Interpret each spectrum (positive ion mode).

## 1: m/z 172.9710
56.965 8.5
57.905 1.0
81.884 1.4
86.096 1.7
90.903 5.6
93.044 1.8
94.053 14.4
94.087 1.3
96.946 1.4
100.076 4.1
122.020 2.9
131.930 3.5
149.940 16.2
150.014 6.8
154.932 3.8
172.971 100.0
No annotation. RT 0.5 min.

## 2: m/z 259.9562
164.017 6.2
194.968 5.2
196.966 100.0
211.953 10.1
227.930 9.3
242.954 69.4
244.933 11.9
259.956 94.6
Likely inorganic or metal-containing ion. Estimated probability 0.65. RT 3.5 min.

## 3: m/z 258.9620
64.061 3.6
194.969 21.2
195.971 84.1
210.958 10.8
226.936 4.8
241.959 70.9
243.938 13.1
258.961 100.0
Losses from the precursor: CH4S to 210.958. Ion formula probably C9H9BrNOS+. The selected precursor is its M+1 isotope peak. RT 3.5 min.

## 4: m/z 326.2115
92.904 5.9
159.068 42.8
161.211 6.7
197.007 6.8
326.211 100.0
Likely formula C21H27NO2 ([M+H]+, ion C21H28NO2+). Estimated probability 0.77. RT 5.9 min.

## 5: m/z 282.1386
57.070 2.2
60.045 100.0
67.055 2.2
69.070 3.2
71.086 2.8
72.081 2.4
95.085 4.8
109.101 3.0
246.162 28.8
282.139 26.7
Losses from the precursor: HCl to 246.162. By mass alone: 60.045 C2H6NO+. RT 6.0 min.

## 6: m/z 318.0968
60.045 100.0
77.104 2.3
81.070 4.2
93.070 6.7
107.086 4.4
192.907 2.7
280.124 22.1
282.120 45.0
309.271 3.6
Losses from the precursor: HCl to 282.120. By mass alone: 93.070 C7H9+, 60.045 C2H6NO+. RT 6.5 min.

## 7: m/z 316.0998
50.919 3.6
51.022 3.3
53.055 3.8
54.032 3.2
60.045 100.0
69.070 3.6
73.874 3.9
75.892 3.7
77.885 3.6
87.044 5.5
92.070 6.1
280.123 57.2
Losses from the precursor: HCl to 280.123. Ion formula probably C13H25Cl3NO+. Likely class: Carboximidic acids and derivatives. Estimated probability 0.59. RT 6.5 min.
Chance of each structure for C13H24Cl3NO [M+H]+: 5-Acetamido-1,1,1-trichloroundecane, CCCCCCC(CCCC(Cl)(Cl)Cl)NC(C)=O, p=0.29; N-(1,1,1-trichloroundecan-6-yl)acetamide, CCCCCC(CCCCC(Cl)(Cl)Cl)NC(C)=O, p=0.04; something else, p=0.67

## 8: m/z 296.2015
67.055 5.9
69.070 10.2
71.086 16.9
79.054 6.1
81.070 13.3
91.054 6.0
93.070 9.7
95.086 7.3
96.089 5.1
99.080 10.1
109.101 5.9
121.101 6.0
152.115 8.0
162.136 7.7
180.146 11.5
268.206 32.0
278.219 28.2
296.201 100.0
Losses from the precursor: CO to 268.206. By mass alone: 81.070 C6H9+, 71.086 C5H11+, 69.070 C5H9+. RT 6.6 min.

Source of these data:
Source given for the study: environmental samples
Instrument: Q Exactive
Preparation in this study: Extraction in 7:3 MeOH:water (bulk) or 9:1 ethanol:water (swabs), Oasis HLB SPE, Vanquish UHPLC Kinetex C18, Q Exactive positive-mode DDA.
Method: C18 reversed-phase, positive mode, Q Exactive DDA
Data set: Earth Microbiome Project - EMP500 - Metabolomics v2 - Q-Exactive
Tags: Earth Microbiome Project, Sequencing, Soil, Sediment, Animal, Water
